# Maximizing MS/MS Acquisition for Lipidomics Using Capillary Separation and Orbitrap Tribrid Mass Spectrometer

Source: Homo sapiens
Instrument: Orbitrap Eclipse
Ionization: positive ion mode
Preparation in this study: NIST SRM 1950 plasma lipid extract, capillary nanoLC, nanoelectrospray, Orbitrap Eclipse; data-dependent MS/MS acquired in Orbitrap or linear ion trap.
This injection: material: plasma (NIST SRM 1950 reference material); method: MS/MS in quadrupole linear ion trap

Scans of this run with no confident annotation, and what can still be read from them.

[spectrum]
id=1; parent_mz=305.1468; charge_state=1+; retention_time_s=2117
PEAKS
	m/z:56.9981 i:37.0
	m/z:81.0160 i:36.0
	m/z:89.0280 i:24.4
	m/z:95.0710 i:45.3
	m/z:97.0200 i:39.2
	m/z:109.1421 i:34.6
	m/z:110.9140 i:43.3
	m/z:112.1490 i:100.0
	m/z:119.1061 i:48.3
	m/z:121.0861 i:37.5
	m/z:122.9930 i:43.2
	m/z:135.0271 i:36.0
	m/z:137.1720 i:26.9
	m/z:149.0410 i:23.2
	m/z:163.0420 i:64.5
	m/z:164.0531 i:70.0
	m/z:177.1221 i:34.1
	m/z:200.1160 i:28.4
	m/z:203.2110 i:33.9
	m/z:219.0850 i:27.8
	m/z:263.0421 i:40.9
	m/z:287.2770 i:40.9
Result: Ion formula probably C14H22N2NaO4+. This ion alone may not settle the call.

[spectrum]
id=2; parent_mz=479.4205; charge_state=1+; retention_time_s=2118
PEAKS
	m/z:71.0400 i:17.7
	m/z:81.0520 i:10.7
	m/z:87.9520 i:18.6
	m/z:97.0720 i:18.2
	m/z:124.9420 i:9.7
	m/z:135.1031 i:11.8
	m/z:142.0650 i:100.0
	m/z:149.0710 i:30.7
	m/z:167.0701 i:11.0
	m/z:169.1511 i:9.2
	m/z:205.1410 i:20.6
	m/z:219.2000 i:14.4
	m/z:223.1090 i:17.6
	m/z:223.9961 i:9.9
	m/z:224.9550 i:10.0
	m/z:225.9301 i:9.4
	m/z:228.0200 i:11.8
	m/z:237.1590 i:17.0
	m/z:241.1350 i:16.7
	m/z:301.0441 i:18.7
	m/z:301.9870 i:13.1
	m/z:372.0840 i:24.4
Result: Ranked ion formulas (unconfirmed): C29H55N2O3+ (score 0.11, explains 31%).

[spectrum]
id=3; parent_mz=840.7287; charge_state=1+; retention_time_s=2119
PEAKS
	m/z:147.0721 i:13.0
	m/z:184.0580 i:100.0
	m/z:185.1201 i:14.6 id:C13H15N+•
	m/z:186.0041 i:5.7
	m/z:252.2951 i:5.8
	m/z:264.1380 i:69.9 id:C18H18NO+
	m/z:265.3130 i:74.2
	m/z:292.2390 i:32.8 id:C19H32O2+•
	m/z:293.2541 i:31.5
	m/z:310.3020 i:5.6
	m/z:511.1461 i:6.2
	m/z:519.4811 i:8.6
	m/z:542.1960 i:8.4
	m/z:551.2980 i:5.0
	m/z:612.5110 i:6.1
	m/z:642.6251 i:5.4
	m/z:643.7080 i:6.6 id:C46H91+
	m/z:644.1090 i:5.2
	m/z:645.7120 i:9.4
	m/z:661.6980 i:26.5
	m/z:697.8900 i:6.2
	m/z:823.7280 i:8.8
Result: Ion formula probably C50H98NO8+. Confidence 0.57.

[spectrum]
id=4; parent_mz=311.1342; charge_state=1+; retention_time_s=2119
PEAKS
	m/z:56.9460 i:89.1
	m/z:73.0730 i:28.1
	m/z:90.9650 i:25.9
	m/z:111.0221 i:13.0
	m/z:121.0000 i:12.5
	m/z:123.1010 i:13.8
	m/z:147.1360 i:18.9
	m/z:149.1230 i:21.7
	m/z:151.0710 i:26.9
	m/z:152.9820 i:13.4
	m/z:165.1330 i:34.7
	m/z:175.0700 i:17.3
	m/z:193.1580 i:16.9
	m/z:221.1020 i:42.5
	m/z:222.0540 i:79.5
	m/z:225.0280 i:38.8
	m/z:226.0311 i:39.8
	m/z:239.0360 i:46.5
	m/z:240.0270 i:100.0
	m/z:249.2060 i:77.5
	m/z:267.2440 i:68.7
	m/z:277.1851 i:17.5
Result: Reads as siloxane background ion. This scan alone may not settle the call. Confidence 0.93.

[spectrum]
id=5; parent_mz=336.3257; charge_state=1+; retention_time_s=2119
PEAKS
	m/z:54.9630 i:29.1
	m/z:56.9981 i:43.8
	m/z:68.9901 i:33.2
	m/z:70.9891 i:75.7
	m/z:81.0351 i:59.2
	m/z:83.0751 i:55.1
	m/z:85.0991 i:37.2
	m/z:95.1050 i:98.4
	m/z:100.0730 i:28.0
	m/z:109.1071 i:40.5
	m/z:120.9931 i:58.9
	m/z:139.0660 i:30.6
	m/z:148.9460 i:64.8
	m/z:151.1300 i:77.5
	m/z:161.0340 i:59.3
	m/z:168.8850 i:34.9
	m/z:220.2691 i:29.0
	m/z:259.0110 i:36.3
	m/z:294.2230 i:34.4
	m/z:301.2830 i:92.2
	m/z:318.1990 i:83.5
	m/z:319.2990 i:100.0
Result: Ion formula probably C22H42NO+. This spectrum alone may not be enough to confirm it.

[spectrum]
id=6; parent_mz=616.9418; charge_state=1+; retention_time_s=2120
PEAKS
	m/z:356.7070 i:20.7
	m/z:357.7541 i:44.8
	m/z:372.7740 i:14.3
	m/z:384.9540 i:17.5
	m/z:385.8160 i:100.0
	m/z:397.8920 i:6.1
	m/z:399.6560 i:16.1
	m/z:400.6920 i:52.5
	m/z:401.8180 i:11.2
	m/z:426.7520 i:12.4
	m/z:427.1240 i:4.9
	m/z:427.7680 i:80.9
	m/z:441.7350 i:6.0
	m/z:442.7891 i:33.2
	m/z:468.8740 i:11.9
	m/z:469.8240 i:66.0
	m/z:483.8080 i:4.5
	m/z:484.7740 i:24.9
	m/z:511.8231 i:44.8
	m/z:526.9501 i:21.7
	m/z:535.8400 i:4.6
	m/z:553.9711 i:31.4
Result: Reads as inorganic or metal-containing ion. Confidence 0.65.

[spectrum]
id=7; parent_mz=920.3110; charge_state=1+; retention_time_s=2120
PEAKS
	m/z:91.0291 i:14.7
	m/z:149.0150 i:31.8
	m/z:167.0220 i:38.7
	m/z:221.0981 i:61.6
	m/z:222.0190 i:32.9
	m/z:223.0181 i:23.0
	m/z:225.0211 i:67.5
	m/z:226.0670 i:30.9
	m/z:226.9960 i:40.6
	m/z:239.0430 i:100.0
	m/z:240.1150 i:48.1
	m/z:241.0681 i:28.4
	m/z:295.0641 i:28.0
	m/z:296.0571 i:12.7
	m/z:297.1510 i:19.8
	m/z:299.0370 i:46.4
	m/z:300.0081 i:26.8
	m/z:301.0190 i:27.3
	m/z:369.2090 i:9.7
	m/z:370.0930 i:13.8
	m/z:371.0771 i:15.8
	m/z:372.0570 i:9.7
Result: Reads as siloxane background ion. This scan alone may not settle the call. Confidence 0.93.

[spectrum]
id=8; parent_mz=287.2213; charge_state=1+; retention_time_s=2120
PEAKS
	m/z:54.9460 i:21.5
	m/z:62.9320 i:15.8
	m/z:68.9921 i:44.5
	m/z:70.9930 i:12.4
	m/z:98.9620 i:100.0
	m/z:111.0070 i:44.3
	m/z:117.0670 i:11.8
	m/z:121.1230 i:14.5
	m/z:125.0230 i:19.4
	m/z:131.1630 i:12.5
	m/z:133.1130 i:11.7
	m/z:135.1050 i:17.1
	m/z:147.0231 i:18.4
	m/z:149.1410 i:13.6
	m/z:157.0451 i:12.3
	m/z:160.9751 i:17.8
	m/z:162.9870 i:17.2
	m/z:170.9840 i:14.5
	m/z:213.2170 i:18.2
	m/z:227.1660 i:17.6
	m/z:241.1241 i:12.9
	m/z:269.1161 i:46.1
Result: Unassigned.
